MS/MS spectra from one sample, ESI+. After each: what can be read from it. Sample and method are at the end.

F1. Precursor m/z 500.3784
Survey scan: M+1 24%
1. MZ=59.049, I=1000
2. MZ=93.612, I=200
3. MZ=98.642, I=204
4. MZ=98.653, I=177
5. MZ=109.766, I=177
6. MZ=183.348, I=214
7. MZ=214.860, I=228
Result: Tentative composition C24H54NO9+. A better scan would help confirm this. Much of the strong signal is not assigned to this ion. RT = 0.8 min CE 50.

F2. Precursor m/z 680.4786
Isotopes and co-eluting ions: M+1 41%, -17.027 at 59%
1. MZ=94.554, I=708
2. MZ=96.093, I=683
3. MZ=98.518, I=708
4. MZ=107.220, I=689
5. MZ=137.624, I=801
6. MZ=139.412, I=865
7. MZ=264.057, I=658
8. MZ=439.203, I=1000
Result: Tentative composition C42H67NO4P+. Another ion of the same compound would help confirm this. Much of the strong signal is not assigned to this ion. RT = 0.8 min CE 50.

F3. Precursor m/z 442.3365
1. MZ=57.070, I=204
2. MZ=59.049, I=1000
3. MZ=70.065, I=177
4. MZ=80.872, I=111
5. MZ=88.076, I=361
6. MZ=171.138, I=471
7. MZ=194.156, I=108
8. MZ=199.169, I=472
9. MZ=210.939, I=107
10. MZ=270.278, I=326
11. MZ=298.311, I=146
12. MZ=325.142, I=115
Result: Tentative composition C21H48NO8+. A better scan would help confirm this. Estimated probability 0.77. The spectrum may be mixed. RT = 0.8 min CE 50.
Peak formulas, by exact mass: 57.070 C4H9+ | 59.049 C3H7O+ | 171.138 C10H19O2+ | 199.169 C12H23O2+ | 298.311 C19H40NO+ loss of C2H8O7

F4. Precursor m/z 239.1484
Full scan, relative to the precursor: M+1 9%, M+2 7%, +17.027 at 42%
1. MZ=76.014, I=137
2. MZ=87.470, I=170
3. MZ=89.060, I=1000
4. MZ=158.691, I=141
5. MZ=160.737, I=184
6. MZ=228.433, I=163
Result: C10H23O6+; most likely C10H22O6 as [M+H]+. No structure assigned. A better scan would help confirm this. Estimated probability 0.73. RT = 0.8 min CE 50.
Peak formulas, by exact mass: 89.060 C4H9O2+ loss of C6H14O4
Ranked candidates for C10H22O6 [M+H]+: pentaethylene glycol, OCCOCCOCCOCCOCCO: 0.47 | other: 0.53

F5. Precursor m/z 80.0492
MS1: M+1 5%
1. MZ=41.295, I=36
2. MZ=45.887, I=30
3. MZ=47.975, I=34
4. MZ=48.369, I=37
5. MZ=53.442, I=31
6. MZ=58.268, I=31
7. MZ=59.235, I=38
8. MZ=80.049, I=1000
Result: Tentative composition C5H6N+. May be an in-source fragment. RT = 0.8 min CE 50.

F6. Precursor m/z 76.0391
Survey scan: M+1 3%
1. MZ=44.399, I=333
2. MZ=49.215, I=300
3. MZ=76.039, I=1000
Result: Tentative composition C2H6NO2+. A better scan would help confirm this. RT = 0.8 min CE 50.

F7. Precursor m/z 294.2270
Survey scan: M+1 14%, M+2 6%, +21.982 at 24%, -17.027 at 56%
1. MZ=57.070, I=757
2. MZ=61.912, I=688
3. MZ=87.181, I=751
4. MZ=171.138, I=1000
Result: Tentative composition C14H32NO5+. A better scan would help confirm this. Much of the strong signal is not assigned to this ion. RT = 0.8 min CE 50.

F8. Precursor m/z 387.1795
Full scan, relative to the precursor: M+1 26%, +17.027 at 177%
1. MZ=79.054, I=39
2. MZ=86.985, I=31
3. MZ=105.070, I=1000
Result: C22H27O6+; most likely C22H26O6 as [M+H]+. No structure assigned. Estimated probability 0.72. RT = 0.8 min CE 50.
Peak formulas, by exact mass: 105.070 C8H9+
Ranked candidates for C22H26O6 [M+H]+: Cc1ccc(C2OC3COC(c4ccc(C)cc4)OC3C(C(O)CO)O2)cc1: 0.48 | other: 0.52

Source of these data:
Mass spectrometer: Thermo Orbitrap Exploris 240
Run type: blank
Data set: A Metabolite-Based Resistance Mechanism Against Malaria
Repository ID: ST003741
